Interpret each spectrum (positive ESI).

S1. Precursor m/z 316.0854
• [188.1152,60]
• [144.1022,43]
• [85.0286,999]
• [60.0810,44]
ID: Tentative composition C13H18NO6S+. (p = 0.69). Energy setting: 40.
Fragment ions: 60.0810 C3H10N+; 85.0286 C4H5O2+; 144.1022 C7H14NO2+

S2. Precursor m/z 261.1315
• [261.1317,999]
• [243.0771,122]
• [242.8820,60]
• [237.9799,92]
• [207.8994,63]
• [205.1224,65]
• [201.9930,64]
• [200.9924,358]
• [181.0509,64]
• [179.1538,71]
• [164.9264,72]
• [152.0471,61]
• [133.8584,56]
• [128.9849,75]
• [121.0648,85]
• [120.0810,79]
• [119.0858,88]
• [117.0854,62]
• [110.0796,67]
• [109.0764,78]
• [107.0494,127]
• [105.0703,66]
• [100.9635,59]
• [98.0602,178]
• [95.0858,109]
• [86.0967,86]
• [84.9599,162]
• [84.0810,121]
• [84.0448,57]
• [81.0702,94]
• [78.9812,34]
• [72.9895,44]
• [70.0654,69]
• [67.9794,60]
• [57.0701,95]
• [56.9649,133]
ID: Low-mass fragments fit 121.0648 C8H9O+, 120.0810 C8H10N+, 119.0858 C9H11+, 109.0764 C6H9N2+, 107.0494 C7H7O+, 105.0703 C8H9+, 98.0602 C5H8NO+, 95.0858 C7H11+, 86.0967 C5H12N+, 84.0810 C5H10N+, 84.0448 C4H6NO+, 81.0702 C6H9+, 70.0654 C4H8N+, 57.0701 C4H9+. Energy setting: 40.

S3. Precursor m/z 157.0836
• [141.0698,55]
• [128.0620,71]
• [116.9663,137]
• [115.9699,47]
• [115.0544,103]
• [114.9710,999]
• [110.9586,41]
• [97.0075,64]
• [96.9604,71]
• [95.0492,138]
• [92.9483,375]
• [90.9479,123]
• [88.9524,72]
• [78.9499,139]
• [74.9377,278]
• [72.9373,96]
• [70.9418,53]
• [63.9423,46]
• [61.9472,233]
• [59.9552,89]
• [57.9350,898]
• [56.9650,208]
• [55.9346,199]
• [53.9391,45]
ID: Unknown. Energy setting: 80.

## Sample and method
Species named by the depositors: Homo sapiens
Title: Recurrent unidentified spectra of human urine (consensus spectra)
